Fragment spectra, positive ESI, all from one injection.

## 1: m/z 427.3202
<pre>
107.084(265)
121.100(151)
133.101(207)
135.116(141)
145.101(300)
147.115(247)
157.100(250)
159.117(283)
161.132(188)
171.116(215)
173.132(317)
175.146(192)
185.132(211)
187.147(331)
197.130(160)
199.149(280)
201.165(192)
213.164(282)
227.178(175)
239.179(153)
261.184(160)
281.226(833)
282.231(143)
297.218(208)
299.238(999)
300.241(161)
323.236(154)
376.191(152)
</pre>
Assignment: Ion C28H43O3+, likely [M+H]+ of C28H42O3; structure open. Class: Steroids and steroid derivatives. tR 5.0 min.
Annotated peaks: 323.236: C23H31O+; 281.226: C21H29+; 261.184: C17H25O2+; 239.179: C18H23+; 227.178: C17H23+; 213.164: C16H21+; 187.147: C14H19+; 185.132: C14H17+; 173.132: C13H17+; 171.116: C13H15+; 161.132: C12H17+; 159.117: C12H15+; 157.100: C12H13+; 145.101: C11H13+; 135.116: C10H15+; 133.101: C10H13+; 121.100: C9H13+
Possible structures for C28H42O3 [M+H]+ (probability): CC(=O)C1CCC2C3CC=C4CC(OC(=O)CCC=C(C)C)CCC4(C)C3CCC12C, p=21%; CC(=O)OC1CCC2(C)C(=CCC3C2CCC2(C)C3CC3(O)CC=CC(C(C)C)C32)C1, p=5%; CC(C)C1C=CC(C)(C2CCC3C4CC=C5CC(O)CCC5(C)C4CCC32C)OC1=O, p=3%; other, p=71%

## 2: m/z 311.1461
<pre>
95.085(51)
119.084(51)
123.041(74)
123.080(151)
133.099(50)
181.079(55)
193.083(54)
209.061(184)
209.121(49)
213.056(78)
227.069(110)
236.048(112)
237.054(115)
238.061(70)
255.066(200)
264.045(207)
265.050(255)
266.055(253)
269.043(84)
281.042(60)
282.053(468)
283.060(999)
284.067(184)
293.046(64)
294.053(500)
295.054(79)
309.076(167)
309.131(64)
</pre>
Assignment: Ion formula probably C14H24NaO6+. This scan alone may not settle the call. Much of the strong signal is not assigned to this ion. tR 5.1 min.

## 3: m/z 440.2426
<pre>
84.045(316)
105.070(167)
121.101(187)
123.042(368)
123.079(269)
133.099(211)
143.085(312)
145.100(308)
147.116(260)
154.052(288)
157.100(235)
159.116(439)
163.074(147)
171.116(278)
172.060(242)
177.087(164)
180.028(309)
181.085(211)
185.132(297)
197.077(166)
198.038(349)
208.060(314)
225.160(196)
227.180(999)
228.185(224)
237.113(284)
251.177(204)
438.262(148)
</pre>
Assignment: Ion formula probably C26H34NO5+. tR 5.7 min.
Annotated peaks: 237.113: C16H15NO+•; 208.060: C10H10NO4+; 198.038: C8H8NO5+; 185.132: C14H17+; 181.085: C10H13O3+; 180.028: C8H6NO4+; 172.060: C7H10NO4+; 171.116: C13H15+; 163.074: C10H11O2+; 159.116: C12H15+; 157.100: C12H13+; 147.116: C11H15+; 145.100: C11H13+; 143.085: C11H11+; 121.101: C9H13+; 105.070: C8H9+; 84.045: C4H6NO+

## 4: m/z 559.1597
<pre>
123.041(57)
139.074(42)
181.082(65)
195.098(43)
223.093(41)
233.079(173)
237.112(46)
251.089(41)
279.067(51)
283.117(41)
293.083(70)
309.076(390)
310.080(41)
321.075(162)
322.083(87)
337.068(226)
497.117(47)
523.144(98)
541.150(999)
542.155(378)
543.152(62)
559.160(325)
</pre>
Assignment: Ion C31H27O10+, likely [M+H]+ of C31H26O10; structure open. tR 5.1 min.

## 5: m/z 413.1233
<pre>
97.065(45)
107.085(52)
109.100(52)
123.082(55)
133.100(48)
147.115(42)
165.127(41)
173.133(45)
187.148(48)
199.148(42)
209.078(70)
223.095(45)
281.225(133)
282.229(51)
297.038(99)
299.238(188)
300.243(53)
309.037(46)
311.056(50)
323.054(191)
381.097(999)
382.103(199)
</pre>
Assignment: Ion formula probably C22H21O8+. The call may need more than this one scan. tR 5.3 min.

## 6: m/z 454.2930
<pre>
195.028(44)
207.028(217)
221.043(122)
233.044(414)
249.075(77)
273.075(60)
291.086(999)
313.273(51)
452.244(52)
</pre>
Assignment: Ion formula C21H45NO7P+; adduct and structure open. This scan alone may not settle the call. Much of the strong signal is not assigned to this ion. tR 5.0 min.

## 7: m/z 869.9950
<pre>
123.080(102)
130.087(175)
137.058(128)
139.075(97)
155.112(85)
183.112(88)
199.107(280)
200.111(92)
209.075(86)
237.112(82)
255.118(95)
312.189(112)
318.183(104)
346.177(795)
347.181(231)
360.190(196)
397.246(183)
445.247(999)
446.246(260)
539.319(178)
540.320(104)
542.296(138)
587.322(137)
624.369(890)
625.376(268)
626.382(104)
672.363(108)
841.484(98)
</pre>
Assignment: No annotation. tR 5.0 min.

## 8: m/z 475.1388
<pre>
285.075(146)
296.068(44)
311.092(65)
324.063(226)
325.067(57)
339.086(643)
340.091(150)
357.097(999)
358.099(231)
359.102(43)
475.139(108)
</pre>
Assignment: Ion formula probably C27H23O8+. tR 4.9 min.

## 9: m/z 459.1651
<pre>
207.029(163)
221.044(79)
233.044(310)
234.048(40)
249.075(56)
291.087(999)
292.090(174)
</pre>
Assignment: No confident match or formula. tR 5.0 min.

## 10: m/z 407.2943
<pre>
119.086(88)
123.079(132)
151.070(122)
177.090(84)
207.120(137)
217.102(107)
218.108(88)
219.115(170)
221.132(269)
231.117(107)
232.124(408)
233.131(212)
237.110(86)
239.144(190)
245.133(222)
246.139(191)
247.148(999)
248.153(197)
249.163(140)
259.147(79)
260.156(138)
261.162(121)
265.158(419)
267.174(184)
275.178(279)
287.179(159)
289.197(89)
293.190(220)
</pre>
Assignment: Ion formula probably C28H39O2+. tR 5.4 min.
Annotated peaks: 275.178: C21H23+; 267.174: C19H23O+; 265.158: C19H21O+; 261.162: C20H21+; 260.156: C20H20+•; 249.163: C19H21+; 247.148: C19H19+; 246.139: C19H18+•; 233.131: C18H17+; 232.124: C18H16+•; 221.132: C17H17+; 177.090: C11H13O2+; 119.086: C9H11+
Possible structures for C28H38O2 [M+H]+ (probability): 9,10-bis(3-methoxybutyl)-2-methyl-7-propan-2-ylphenanthrene, COC(C)CCc1c(CCC(C)OC)c2cc(C(C)C)ccc2c2ccc(C)cc12, p=20%; other, p=80%

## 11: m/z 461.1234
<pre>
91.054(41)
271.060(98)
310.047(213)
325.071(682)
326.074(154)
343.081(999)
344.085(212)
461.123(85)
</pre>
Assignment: Ion formula probably C26H21O8+. This scan alone may not settle the call. tR 5.1 min.

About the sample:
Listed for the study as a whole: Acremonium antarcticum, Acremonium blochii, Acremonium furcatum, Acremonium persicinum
Instrument: impact HD
Preparation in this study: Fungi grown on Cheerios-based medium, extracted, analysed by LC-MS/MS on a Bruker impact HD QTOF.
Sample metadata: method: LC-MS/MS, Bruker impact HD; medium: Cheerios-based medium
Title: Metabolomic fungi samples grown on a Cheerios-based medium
